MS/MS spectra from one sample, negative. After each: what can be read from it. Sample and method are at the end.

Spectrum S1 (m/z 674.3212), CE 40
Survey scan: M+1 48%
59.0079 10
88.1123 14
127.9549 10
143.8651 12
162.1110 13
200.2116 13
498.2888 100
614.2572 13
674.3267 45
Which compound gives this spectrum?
Ion formula probably C32H52NO12S-. (p = 0.56). It comes off at 593 s.
Structure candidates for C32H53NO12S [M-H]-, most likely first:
- CC(CCC(=O)NCCS(=O)(=O)O)C1CCC2C3CCC4CC(OC5OC(C(=O)O)C(O)C(O)C5O)CCC4(C)C3CC(O)C12C, p=0.20
- none of these, p=0.80
Fragment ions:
- 674.3267: C32H52NO12S- precursor
- 498.2888: C26H44NO6S-
- 88.1123: C5H14N-

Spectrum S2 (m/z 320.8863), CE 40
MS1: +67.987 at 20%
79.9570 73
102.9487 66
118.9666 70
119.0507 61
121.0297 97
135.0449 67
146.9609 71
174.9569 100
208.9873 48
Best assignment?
Likely inorganic or metal-containing ion. (p = 0.65). It comes off at 592 s.

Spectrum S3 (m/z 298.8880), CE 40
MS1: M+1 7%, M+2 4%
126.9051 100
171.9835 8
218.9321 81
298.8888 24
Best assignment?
Likely inorganic or metal-containing ion. (p = 0.80). It comes off at 596 s.

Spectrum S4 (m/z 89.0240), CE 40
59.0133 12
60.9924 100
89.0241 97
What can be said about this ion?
Likely formula C3H6O3 ([M-H]-, ion C3H5O3-). This scan alone may not settle the call. (p = 0.90) The spectrum may be mixed. It comes off at 594 s.
Structure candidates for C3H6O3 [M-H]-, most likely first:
- Lactic acid, CC(O)C(=O)O, p=0.32
- Dihydroxyacetone, O=C(CO)CO, p=0.13
- oxetane-2,2-diol, OC1(O)CCO1, p=0.08
- 3-hydroxypropionic acid, O=C(O)CCO, p=0.06
- prop-2-ene-1,1,1-triol, C=CC(O)(O)O, p=0.05
- none of these, p=0.36
Fragment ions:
- 89.0241: C3H5O3- precursor
- 60.9924: CHO3- loss of C2H4
- 59.0133: C2H3O2- loss of CH2O

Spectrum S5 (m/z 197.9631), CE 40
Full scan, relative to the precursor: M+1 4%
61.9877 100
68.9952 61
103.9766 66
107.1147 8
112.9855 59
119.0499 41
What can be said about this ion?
Probably not a sample metabolite as such: salt cluster ion, C2NO5F3Na-. (p = 0.97). It comes off at 588 s.

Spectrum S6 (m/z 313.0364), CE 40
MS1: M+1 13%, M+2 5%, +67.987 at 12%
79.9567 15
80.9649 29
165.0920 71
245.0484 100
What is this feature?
Likely formula C10H14O5S ([M-H+HCOONa]-, ion C11H14NaO7S-). Another ion of the same compound would help confirm this. (p = 0.83). It comes off at 584 s.
Fragment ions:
- 245.0484: C10H13O5S- loss of CHNaO2
- 165.0920: C10H13O2-
- 80.9649: HO3S-

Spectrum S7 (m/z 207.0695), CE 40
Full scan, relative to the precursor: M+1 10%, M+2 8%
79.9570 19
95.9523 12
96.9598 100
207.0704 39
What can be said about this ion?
Likely formula C8H16O4S ([M-H]-, ion C8H15O4S-). Likely class: Organic sulfuric acids and derivatives. (p = 0.78). It comes off at 590 s.
Fragment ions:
- 207.0704: C8H15O4S- precursor
- 96.9598: HO4S-

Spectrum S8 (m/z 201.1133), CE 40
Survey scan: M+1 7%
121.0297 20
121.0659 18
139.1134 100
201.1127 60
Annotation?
Likely formula C10H18O4 ([M-H]-, ion C10H17O4-). (p = 0.75). It comes off at 585 s.
Structure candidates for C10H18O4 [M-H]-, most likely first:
- Sebacic acid, O=C(O)CCCCCCCCC(=O)O, p=0.16
- none of these, p=0.84
Fragment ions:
- 201.1127: C10H17O4- precursor
- 139.1134: C9H15O- loss of CH2O3
- 121.0659: C8H9O- loss of C2H8O3
- 121.0297: C7H5O2- loss of C3H12O2

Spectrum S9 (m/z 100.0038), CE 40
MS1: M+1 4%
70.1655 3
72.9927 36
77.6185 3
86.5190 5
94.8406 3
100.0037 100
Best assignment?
Composition C3H2NO3-; not identified further. This scan alone may not settle the call. (p = 0.93). It comes off at 592 s.
Fragment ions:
- 100.0037: C3H2NO3- precursor
- 72.9927: C2HO3- loss of HCN

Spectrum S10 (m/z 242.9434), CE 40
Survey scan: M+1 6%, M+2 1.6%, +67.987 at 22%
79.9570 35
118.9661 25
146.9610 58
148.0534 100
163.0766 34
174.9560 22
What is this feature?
Likely inorganic or metal-containing ion. This scan alone may not settle the call. (p = 0.78). It comes off at 588 s.

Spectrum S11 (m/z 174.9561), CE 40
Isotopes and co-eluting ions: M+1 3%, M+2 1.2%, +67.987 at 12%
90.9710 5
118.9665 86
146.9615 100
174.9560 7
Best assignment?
Probably not a sample metabolite as such: calcium adduct ion, CaC3H3O6-. (p = 0.89). It comes off at 585 s.

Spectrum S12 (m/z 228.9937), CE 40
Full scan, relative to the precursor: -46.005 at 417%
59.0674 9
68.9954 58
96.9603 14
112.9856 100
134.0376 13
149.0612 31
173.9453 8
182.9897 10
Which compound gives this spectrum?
Ion formula probably C4H3F6O4-. Likely class: Organooxygen compounds. Another ion of the same compound would help confirm this. (p = 0.90). It comes off at 591 s.
Fragment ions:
- 182.9897: C3HF6O2- loss of CH2O2
- 112.9856: C2F3O2-
- 68.9954: CF3-

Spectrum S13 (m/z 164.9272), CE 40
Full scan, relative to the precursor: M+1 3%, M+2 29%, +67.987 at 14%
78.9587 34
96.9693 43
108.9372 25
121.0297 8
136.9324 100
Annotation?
Likely inorganic or metal-containing ion. (p = 0.80). It comes off at 597 s.

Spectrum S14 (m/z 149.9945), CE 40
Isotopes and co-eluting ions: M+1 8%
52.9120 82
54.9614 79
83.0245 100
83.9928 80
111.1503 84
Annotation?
Likely inorganic or metal-containing ion. This scan alone may not settle the call. (p = 0.78). It comes off at 599 s.

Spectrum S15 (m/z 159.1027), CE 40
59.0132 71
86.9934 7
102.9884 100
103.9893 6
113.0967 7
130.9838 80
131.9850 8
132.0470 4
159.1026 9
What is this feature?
Ion formula probably C8H15O3-. Some main peaks are unassigned, so the spectrum may be mixed. The spectrum may be mixed. It comes off at 583 s.

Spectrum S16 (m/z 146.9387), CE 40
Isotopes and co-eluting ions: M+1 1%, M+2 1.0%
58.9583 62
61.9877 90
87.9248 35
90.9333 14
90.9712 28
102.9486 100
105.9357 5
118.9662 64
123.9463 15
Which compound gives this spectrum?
Likely inorganic or metal-containing ion. (p = 0.80). It comes off at 590 s.

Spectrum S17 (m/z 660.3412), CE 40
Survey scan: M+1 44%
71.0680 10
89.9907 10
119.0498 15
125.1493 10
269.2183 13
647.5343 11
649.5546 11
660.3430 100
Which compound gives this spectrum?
Ion formula probably C32H54NO11S-. This scan alone may not settle the call. It comes off at 600 s.

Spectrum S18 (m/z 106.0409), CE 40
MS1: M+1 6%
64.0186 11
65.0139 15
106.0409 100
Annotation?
Likely formula C5H5N3 ([M-H]-, ion C5H4N3-). (p = 0.98). It comes off at 593 s.
Structure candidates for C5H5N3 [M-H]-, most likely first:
- 2-(1-aminoethylidene)propanedinitrile, CC(N)=C(C#N)C#N, p=0.06
- CC(CC#N)=NC#N (in silico), p=0.05
- none of these, p=0.89
Fragment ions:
- 106.0409: C5H4N3- precursor
- 65.0139: C3HN2- loss of C2H3N
- 64.0186: C4H2N- loss of CH2N2

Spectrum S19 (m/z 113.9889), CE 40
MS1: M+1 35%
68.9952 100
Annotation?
Likely Trifluoroacetic acid, O=C(O)C(F)(F)F (C2HF3O2, [M-H]-). Likely class: Carboxylic acids and derivatives. The selected precursor is its M+1 isotope peak. (p = 0.77). It comes off at 593 s.

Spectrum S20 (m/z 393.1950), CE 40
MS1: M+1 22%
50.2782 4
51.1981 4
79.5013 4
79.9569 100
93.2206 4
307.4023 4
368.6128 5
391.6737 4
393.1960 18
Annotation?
Likely formula C18H34O7S ([M-H]-, ion C18H33O7S-). This scan alone may not settle the call. (p = 0.75). It comes off at 586 s.

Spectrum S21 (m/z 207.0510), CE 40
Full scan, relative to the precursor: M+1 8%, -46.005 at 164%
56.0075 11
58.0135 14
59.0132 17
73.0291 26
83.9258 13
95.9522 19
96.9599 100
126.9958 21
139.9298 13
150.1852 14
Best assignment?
Ion formula probably C7H11O7-. Some main peaks are unassigned, so the spectrum may be mixed. It comes off at 585 s.

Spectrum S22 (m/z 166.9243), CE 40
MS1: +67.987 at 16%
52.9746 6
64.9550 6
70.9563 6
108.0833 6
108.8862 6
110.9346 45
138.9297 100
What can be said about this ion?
Likely inorganic or metal-containing ion. (p = 0.65). It comes off at 587 s.

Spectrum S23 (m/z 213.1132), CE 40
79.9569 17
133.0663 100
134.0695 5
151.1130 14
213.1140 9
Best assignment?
Likely formula C11H18O4 ([M-H]-, ion C11H17O4-). (p = 0.73) The spectrum may be mixed. It comes off at 597 s.
Fragment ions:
- 213.1140: C11H17O4- precursor
- 151.1130: C10H15O- loss of CH2O3
- 133.0663: C9H9O- loss of C2H8O3

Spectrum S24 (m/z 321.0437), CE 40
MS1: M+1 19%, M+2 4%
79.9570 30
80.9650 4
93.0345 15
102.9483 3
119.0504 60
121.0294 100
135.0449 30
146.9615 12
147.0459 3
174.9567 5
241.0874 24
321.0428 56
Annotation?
[M-H]- of C15H14O6S; a weak lead is O=S(=O)(O)Oc1ccc(C2COc3cc(O)ccc3C2)cc1 or something close to it. (p = 0.52). It comes off at 596 s.
Structure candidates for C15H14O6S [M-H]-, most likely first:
- O=S(=O)(O)Oc1ccc(C2COc3cc(O)ccc3C2)cc1, p=0.29
- O=S(=O)(O)Oc1ccc(C2CCc3ccc(O)cc3O2)cc1 (in silico), p=0.03
- none of these, p=0.68
Fragment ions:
- 321.0428: C15H13O6S- precursor
- 241.0874: C15H13O3- loss of SO3
- 135.0449: C8H7O2-
- 121.0294: C7H5O2-
- 119.0504: C8H7O-
- 93.0345: C6H5O-
- 80.9650: HO3S-

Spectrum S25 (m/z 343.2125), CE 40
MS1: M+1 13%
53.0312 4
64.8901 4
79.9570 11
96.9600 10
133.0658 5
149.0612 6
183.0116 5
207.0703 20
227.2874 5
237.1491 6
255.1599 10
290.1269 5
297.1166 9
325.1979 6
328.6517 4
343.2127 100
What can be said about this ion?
Ion formula probably C18H31O6-. This scan alone may not settle the call. It comes off at 594 s.

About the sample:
Organism: Canis lupus familiaris
Mass spectrometer: Thermo Q Exactive Orbitrap
Preparation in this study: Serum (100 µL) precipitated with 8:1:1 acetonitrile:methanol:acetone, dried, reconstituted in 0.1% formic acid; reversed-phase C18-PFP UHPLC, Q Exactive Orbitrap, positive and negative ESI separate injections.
Material: serum
This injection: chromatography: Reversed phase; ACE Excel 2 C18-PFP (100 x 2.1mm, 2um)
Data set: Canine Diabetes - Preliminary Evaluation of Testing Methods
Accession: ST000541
